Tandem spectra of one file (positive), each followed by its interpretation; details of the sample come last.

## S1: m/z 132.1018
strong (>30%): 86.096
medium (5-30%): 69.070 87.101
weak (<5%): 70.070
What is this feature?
[M+H]+ of C6H13NO2; a weak lead is Leucine, CC(C)CC(N)C(=O)O or something close to it. Likely class: Carboxylic acids and derivatives. (p = 0.56). Observed at 0.4 min.
Peak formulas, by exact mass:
69.070: C5H9+ (CH5NO2 lost)
86.096: C5H12N+ (CH2O2 lost)
Possible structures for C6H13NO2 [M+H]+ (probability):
Leucine, CC(C)CC(N)C(=O)O, p=56%
Isoleucine, CCC(C)C(N)C(=O)O, p=8%
not listed, p=36%

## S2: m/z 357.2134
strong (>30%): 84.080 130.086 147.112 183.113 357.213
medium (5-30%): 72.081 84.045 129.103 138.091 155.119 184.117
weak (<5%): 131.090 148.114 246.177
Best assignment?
Likely formula C16H28N4O5 ([M+H]+, ion C16H29N4O5+). Likely class: Polypeptides. (p = 0.82). Observed at 0.4 min.
Peak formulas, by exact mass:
72.081: C4H10N+
84.045: C4H6NO+
129.103: C6H13N2O+
130.086: C6H12NO2+
138.091: C8H12NO+
147.112: C6H15N2O2+
183.113: C9H15N2O2+
357.213: C16H29N4O5+ precursor
Possible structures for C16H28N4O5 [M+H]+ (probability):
PyroGlu-Val-Lys, CC(C)C(NC(=O)C1CCC(=O)N1)C(=O)NC(CCCCN)C(=O)O, p=47%
not listed, p=53%

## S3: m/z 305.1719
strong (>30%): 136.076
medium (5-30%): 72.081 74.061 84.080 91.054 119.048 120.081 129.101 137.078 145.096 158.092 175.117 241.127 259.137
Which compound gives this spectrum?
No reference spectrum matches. Ranked ion formulas (unconfirmed): C14H21N6O2+ (score 0.24, explains 75%). Fragments with one fitting formula: 158.092 C6H12N3O2+, 91.054 C7H7+, 84.080 C5H10N+, 72.081 C4H10N+. Commonly read as 91.054 (benzyl or tropylium), though other structures fit. Observed at 0.6 min.

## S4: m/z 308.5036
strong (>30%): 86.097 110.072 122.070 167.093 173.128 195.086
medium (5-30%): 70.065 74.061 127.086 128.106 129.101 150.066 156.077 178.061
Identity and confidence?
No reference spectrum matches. Formula: undetermined. Fragments with one fitting formula: 74.061 C3H8NO+, 70.065 C4H8N+. Commonly read as 70.065 (proline immonium), though other structures fit. Observed at 2.0 min.

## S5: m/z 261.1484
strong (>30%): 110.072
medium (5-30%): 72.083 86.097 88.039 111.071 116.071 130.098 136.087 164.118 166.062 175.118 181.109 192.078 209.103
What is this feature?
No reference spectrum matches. Formula: undetermined. Fragments with one fitting formula: 110.072 C5H8N3+. Commonly read as 110.072 (histidine immonium), though other structures fit. Observed at 2.1 min.

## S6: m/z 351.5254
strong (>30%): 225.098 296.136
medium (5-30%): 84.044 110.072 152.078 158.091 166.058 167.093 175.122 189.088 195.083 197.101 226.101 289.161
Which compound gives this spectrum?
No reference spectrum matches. Formula: undetermined. Fragments with one fitting formula: 84.044 C4H6NO+. Observed at 3.0 min.

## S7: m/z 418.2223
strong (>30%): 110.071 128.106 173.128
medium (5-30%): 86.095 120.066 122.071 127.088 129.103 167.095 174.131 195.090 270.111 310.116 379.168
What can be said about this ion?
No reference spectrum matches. Formula: undetermined. Fragments with one fitting formula: 129.103 C6H13N2O+, 122.071 C6H8N3+, 110.071 C5H8N3+. Commonly read as 110.071 (histidine immonium), though other structures fit. Observed at 3.2 min.

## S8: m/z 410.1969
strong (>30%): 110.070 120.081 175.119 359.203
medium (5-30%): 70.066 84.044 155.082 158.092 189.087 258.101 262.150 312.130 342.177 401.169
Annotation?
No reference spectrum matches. Formula: undetermined. Fragments with one fitting formula: 158.092 C6H12N3O2+, 155.082 C7H11N2O2+, 120.081 C8H10N+, 70.066 C4H8N+. Commonly read as 120.081 (phenylalanine immonium), 70.066 (proline immonium), though other structures fit. Observed at 3.5 min.

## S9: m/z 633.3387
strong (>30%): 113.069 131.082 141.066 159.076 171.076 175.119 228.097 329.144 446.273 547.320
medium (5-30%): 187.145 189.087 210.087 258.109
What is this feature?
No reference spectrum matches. Formula: undetermined. Fragments with one fitting formula: 171.076 C7H11N2O3+, 159.076 C6H11N2O3+, 141.066 C6H9N2O2+. Observed at 3.6 min.

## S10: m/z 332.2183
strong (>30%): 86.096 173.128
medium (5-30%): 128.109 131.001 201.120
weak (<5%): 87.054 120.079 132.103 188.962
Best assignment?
Tentative composition C15H30N3O5+. This spectrum alone may not be enough to confirm it. (p = 0.60). Observed at 3.6 min.
Peak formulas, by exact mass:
86.096: C5H12N+
87.054: C3H7N2O+
173.128: C8H17N2O2+

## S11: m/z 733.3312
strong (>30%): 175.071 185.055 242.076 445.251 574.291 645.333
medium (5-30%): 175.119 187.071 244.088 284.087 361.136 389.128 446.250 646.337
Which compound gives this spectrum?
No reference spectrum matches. Formula: undetermined. Observed at 3.8 min.

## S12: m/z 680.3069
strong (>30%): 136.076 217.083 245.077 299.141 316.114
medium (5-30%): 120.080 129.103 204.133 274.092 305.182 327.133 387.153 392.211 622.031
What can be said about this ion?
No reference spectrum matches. Formula: undetermined. Fragments with one fitting formula: 136.076 C8H10NO+, 120.080 C8H10N+. Commonly read as 136.076 (tyrosine immonium), 120.080 (phenylalanine immonium), though other structures fit. Observed at 3.8 min.

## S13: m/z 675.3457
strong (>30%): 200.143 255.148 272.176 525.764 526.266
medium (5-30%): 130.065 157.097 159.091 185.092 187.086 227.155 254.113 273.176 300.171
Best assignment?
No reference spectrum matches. Formula: undetermined. Fragments with one fitting formula: 159.091 C10H11N2+, 157.097 C7H13N2O2+, 130.065 C9H8N+. Commonly read as 159.091 (tryptophan immonium), 130.065 (indole methylene), though other structures fit. Observed at 3.9 min.

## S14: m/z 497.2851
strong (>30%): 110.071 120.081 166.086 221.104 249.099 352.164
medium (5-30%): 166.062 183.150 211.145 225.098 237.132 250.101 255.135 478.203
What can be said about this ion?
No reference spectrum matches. Formula: undetermined. Fragments with one fitting formula: 120.081 C8H10N+, 110.071 C5H8N3+. Commonly read as 120.081 (phenylalanine immonium), 110.071 (histidine immonium), though other structures fit. Observed at 3.9 min.

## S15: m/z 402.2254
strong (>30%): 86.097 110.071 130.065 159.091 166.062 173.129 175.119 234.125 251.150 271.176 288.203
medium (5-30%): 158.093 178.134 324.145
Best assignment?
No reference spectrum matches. Formula: undetermined. Fragments with one fitting formula: 159.091 C10H11N2+, 130.065 C9H8N+, 110.071 C5H8N3+, 86.097 C5H12N+. Commonly read as 159.091 (tryptophan immonium), 130.065 (indole methylene), 110.071 (histidine immonium), though other structures fit. Observed at 4.0 min.

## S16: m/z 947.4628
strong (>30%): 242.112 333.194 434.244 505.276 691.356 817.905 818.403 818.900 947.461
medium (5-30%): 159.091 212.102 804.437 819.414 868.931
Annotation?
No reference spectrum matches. Formula: undetermined. Fragments with one fitting formula: 159.091 C10H11N2+. Commonly read as 159.091 (tryptophan immonium), though other structures fit. Observed at 4.4 min.

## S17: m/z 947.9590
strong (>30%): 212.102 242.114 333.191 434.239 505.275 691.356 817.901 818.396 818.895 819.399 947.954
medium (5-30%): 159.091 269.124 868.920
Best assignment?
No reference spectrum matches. Formula: undetermined. Fragments with one fitting formula: 159.091 C10H11N2+. Commonly read as 159.091 (tryptophan immonium), though other structures fit. Observed at 4.4 min.

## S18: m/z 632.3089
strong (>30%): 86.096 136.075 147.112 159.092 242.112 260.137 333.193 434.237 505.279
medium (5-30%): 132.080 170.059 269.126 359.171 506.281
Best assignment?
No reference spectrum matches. Formula: undetermined. Fragments with one fitting formula: 159.092 C10H11N2+, 147.112 C6H15N2O2+, 86.096 C5H12N+. Commonly read as 159.092 (tryptophan immonium), 86.096 (leucine or isoleucine immonium), though other structures fit. Observed at 4.4 min.

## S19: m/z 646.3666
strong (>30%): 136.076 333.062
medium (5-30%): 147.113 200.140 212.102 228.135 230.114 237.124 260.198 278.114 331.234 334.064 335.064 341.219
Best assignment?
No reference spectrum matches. Formula: undetermined. Fragments with one fitting formula: 136.076 C8H10NO+. Commonly read as 136.076 (tyrosine immonium), though other structures fit. Observed at 4.4 min.

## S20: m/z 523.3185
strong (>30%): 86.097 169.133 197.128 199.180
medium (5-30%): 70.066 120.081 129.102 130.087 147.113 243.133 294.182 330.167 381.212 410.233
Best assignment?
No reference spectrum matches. Formula: undetermined. Fragments with one fitting formula: 169.133 C9H17N2O+, 147.113 C6H15N2O2+, 130.087 C6H12NO2+, 120.081 C8H10N+, 86.097 C5H12N+. Commonly read as 120.081 (phenylalanine immonium), 86.097 (leucine or isoleucine immonium), though other structures fit. Observed at 4.5 min.

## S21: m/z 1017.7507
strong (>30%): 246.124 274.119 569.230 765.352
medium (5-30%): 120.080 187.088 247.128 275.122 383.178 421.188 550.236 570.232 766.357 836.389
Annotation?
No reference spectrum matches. Formula: undetermined. Fragments with one fitting formula: 120.080 C8H10N+. Commonly read as 120.080 (phenylalanine immonium), though other structures fit. Observed at 5.1 min.

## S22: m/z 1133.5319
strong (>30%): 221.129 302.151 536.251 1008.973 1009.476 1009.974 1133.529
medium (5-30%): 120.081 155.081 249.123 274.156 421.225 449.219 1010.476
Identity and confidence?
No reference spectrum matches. Formula: undetermined. Fragments with one fitting formula: 155.081 C7H11N2O2+, 120.081 C8H10N+. Commonly read as 120.081 (phenylalanine immonium), though other structures fit. Observed at 5.1 min.

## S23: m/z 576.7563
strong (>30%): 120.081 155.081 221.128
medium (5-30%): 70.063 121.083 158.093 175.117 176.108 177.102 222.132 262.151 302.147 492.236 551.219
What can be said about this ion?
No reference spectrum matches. Formula: undetermined. Fragments with one fitting formula: 155.081 C7H11N2O2+, 120.081 C8H10N+. Commonly read as 120.081 (phenylalanine immonium), though other structures fit. Observed at 5.1 min.

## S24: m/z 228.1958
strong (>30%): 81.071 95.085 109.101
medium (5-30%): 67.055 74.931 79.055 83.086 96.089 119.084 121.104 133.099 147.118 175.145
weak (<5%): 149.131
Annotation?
Tentative composition C13H26NO2+. This spectrum alone may not be enough to confirm it. (p = 0.83). Observed at 5.5 min.
Peak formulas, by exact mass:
67.055: C5H7+
79.055: C6H7+
83.086: C6H11+
95.085: C7H11+
109.101: C8H13+

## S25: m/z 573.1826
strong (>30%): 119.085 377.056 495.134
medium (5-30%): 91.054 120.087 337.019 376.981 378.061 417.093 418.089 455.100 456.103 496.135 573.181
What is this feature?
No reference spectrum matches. Formula: undetermined. Losses from the precursor: C6H6 to 495.134. Fragments with one fitting formula: 119.085 C9H11+, 91.054 C7H7+. Commonly read as 91.054 (benzyl or tropylium), though other structures fit. Observed at 6.4 min.

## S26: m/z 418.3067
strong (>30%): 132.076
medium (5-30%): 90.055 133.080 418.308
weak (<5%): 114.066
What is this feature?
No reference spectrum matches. Ranked ion formulas (unconfirmed): C24H40N3O3+ (score 0.88, explains 74%). Top candidate: [M+H]+ of C24H39N3O3. Under C24H40N3O3+: assigned ions: 132.076 C4H10N3O2+, 90.055 C3H8NO2+. Observed at 7.0 min.

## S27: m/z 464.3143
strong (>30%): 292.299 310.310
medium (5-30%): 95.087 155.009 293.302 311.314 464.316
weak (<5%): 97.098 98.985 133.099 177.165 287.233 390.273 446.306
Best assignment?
Probably LPE O-18:2, C23H46NO6P, as [M+H]+. A better scan would help confirm this. (p = 0.85). Observed at 7.3 min.
Peak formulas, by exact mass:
155.009: C3H8O5P+
177.165: C13H21+
292.299: C20H38N+
310.310: C20H40NO+
464.316: C23H47NO6P+ precursor

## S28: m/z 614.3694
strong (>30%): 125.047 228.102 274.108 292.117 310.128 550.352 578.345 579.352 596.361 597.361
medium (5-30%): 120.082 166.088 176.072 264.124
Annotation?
Tentative composition C35H52NO8+. Observed at 7.3 min.

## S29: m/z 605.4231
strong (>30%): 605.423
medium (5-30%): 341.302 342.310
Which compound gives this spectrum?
Composition C30H62NaO10+; not identified further. This ion alone may not settle the call. Observed at 7.7 min.

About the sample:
Species: Homo sapiens
Mass spectrometer: maXis
Sample metadata: aids status: AIDS; material: blood plasma; clinical group: HIV+, Never MDD
Data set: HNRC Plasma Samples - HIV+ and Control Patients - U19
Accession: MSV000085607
